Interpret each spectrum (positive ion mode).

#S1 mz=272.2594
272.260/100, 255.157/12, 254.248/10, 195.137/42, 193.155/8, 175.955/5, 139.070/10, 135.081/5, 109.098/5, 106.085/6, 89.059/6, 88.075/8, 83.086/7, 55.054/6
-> Tentative composition C16H34NO2+. tR 13.1 min.

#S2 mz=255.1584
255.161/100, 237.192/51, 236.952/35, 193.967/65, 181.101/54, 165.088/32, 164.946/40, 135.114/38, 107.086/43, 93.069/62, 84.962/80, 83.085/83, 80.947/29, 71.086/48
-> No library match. No confident formula. tR 13.7 min.

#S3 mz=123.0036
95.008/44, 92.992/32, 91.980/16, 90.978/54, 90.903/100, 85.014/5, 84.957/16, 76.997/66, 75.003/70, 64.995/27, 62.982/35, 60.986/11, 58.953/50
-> Likely inorganic or metal-containing ion. This scan alone may not settle the call. Estimated probability 0.75. tR 13.5 min.

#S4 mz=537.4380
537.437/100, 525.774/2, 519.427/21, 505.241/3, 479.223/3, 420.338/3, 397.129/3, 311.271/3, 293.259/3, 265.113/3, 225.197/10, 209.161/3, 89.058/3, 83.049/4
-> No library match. No confident formula. Mass differences fit H2O to 519.427. tR 13.5 min.

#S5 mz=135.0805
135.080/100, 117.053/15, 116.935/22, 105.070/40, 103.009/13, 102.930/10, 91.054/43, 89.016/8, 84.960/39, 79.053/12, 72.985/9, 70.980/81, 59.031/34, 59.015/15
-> Ion C9H11O+, likely [M+H]+ of C9H10O; structure open. Much of the strong signal is not assigned to this ion. tR 13.4 min.

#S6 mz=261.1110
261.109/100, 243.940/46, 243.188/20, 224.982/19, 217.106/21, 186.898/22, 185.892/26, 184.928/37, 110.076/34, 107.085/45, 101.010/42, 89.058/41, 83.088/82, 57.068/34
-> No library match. No confident formula. tR 13.7 min.

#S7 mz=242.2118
242.212/100 <C14H28NO2+ (precursor)>, 184.986/20, 134.096/24, 109.115/21, 100.076/23 <C5H10NO+>, 97.099/28 <C7H13+>, 97.066/23 <C6H9O+>, 95.086/55 <C7H11+>, 85.098/25, 85.066/35 <C5H9O+>, 84.958/40, 83.085/49 <C6H11+>, 71.048/62 <C4H7O+>, 57.033/22 <C3H5O+>
-> Tentative composition C14H28NO2+. Estimated probability 0.82. tR 13.3 min.

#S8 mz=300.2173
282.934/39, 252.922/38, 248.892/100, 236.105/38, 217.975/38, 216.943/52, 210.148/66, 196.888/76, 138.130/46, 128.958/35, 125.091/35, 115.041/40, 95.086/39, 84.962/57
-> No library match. No confident formula. tR 13.1 min.

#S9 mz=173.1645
173.164/100 <C9H21N2O+ (precursor)>, 130.159/19 <C8H20N+ (loss of HNCO)>, 124.963/30, 121.942/12, 113.097/15 <C7H13O+ (loss of C2H8N2)>, 110.957/12, 108.993/11, 106.956/19, 101.941/13, 71.085/94 <C5H11+>, 68.981/13, 67.055/16 <C5H7+>, 61.039/46, 57.070/79 <C4H9+>
-> Ion C9H21N2O+, likely [M+H]+ of C9H20N2O; structure open. Estimated probability 0.83. tR 13.5 min.
Structure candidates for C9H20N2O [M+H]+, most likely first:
- 0.19 octylurea, CCCCCCCCNC(N)=O
- 0.04 4-ethylhexylurea, CCC(CC)CCCNC(N)=O
- 0.77 something else

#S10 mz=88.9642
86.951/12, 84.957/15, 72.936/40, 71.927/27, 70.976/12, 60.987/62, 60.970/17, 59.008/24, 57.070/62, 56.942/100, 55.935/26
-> Likely inorganic or metal-containing ion. Estimated probability 0.80. tR 13.6 min.

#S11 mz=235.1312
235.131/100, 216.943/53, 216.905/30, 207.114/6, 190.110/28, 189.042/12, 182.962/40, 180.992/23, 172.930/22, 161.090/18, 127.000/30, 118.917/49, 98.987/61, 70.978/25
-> Tentative composition C12H20NaO3+. This scan alone may not settle the call. Much of the strong signal is not assigned to this ion. tR 13.5 min.

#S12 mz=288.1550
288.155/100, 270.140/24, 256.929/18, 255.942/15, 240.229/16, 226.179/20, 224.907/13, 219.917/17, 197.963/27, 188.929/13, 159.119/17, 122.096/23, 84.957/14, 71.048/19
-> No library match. No confident formula. tR 13.3 min.

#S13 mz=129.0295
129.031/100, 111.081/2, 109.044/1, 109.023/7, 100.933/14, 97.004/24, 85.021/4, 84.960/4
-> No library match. No confident formula. Mass differences fit HF to 109.023, CH4O to 97.004. tR 13.3 min.

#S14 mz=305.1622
287.164/5, 282.173/6, 219.061/9, 212.987/8, 211.172/5, 208.987/8, 203.142/8, 192.955/6, 185.080/47 <C9H13O4+>, 157.010/5, 148.117/7, 139.004/14, 129.017/100 <C5H5O4+>, 111.008/11 <C5H3O3+>
-> Tentative composition C14H25O7+. This scan alone may not settle the call. Estimated probability 0.72. tR 13.5 min.
Structure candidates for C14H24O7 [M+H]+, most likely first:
- 0.22 5-butoxy-3-butoxycarbonyl-3-hydroxy-5-oxopentanoic acid, CCCCOC(=O)CC(O)(CC(=O)O)C(=O)OCCCC
- 0.14 1,3-Dibutyl citrate, CCCCOC(=O)CC(O)(CC(=O)OCCCC)C(=O)O
- 0.64 something else

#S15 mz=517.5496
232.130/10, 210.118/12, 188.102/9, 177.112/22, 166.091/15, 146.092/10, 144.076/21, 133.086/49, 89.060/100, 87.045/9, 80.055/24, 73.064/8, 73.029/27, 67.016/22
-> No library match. No confident formula. tR 12.9 min.

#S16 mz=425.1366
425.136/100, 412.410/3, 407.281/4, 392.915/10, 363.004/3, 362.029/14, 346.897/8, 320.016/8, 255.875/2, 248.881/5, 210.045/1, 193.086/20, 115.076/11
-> Ion formula C22H26KO6+; adduct and structure open. Another ion of the same compound would help confirm this. tR 13.3 min.

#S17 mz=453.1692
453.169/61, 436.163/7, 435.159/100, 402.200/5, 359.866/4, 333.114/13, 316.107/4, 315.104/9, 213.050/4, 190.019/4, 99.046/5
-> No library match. Ranked ion formulas (unconfirmed): C21H27ClFN4O4+ 0.16; C22H25ClF3N4O+ 0.10. Mass differences fit H2O to 435.159. tR 13.4 min.

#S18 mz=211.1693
175.147/9 <C13H19+ (loss of 2 H2O)>, 161.978/5, 133.101/10 <C10H13+ (loss of C3H10O2)>, 123.117/6 <C9H15+ (loss of C4H8O2)>, 119.086/14, 109.100/16 <C8H13+>, 97.101/13 <C7H13+>, 95.085/100 <C7H11+>, 91.055/10 <C7H7+>, 83.086/22 <C6H11+>, 81.070/32 <C6H9+>, 69.069/36 <C5H9+>, 67.054/24 <C5H7+>, 55.054/53 <C4H7+>
-> Likely the lipid FA 13:1;O (C13H24O3, [M+H-H2O]+). Estimated probability 0.71. tR 13.3 min.

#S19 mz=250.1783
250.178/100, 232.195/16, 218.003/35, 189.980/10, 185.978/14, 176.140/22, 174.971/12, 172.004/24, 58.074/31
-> Ion formula C13H25NNaO2+; adduct and structure open. Another ion of the same compound would help confirm this. Much of the strong signal is not assigned to this ion. tR 13.2 min.

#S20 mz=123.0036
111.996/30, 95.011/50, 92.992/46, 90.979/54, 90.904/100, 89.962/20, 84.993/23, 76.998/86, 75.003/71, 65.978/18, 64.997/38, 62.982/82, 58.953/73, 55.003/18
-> Likely inorganic or metal-containing ion. This scan alone may not settle the call. Estimated probability 0.76. tR 12.9 min.

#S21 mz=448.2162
279.180/3, 173.059/4, 155.050/11 <C11H7O+>, 147.066/3, 129.053/5, 121.064/8 <C8H9O+>, 119.049/5 <C8H7O+>, 105.070/100 <C8H9+>, 93.035/3, 82.033/4, 61.084/5, 60.082/12 <C3H10N+>
-> Tentative composition C27H31ClN3O+. Estimated probability 0.59. tR 13.4 min.

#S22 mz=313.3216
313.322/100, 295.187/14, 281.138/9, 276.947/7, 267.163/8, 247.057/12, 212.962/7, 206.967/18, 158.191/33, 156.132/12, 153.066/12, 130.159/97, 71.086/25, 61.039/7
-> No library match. Ranked ion formulas (unconfirmed): C19H41N2O+ 0.12. tR 12.9 min.

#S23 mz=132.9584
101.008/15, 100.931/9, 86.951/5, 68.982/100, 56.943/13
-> Likely inorganic or metal-containing ion. Estimated probability 0.80. tR 13.4 min.

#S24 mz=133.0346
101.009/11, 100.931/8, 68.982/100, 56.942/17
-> Reads as magnesium adduct ion (MgC3H9O4+). Estimated probability 0.74. tR 13.4 min.

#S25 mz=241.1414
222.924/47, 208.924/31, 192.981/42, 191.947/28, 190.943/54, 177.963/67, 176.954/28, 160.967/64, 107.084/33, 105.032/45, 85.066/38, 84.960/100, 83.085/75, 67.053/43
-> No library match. No confident formula. tR 13.2 min.

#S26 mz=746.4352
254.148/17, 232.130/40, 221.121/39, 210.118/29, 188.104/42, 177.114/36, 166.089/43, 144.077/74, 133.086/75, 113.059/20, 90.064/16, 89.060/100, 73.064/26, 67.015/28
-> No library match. No confident formula. tR 13.0 min.

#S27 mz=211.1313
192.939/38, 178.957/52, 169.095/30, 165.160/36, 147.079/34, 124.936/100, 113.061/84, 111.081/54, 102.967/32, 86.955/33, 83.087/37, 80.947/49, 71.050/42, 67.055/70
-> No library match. No confident formula. tR 13.7 min.

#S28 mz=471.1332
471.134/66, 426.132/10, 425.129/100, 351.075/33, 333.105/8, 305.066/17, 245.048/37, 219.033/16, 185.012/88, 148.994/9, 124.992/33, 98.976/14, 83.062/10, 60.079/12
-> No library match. No confident formula. Mass differences fit CH2O2 to 425.129. tR 13.4 min.

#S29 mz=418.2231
418.228/5, 387.180/5 <C22H27O6+ (loss of CH5N)>, 308.875/5, 298.088/9, 267.125/5, 147.080/9 <C10H11O+>, 147.067/12, 121.065/58 <C8H9O+>, 114.063/5, 105.070/100 <C8H9+>, 97.028/4, 86.033/5, 70.064/7 <C4H8N+>, 69.033/11 <C4H5O+>
-> Tentative composition C23H32NO6+. This scan alone may not settle the call. Estimated probability 0.78. tR 13.4 min.

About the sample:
Organism or sample type: Mus musculus
Instrument: 6545 Q-TOF LC/MS
Preparation in this study: BALF extracted with chloroform-methanol-water (1:3:1); LC-MS/MS on Agilent 6545 Q-TOF, Poroshell 120 SB-C18 column (2.1x100 mm, 2.7 um), positive mode.
Sample metadata: material: bronchoalveolar lavage fluid; extract: chloroform-methanol-water (1:3:1); health: ARDS model; treatment: sham (no EV treatment); latitude and longitude as deposited: 40.00 N, 83.02 W
Study: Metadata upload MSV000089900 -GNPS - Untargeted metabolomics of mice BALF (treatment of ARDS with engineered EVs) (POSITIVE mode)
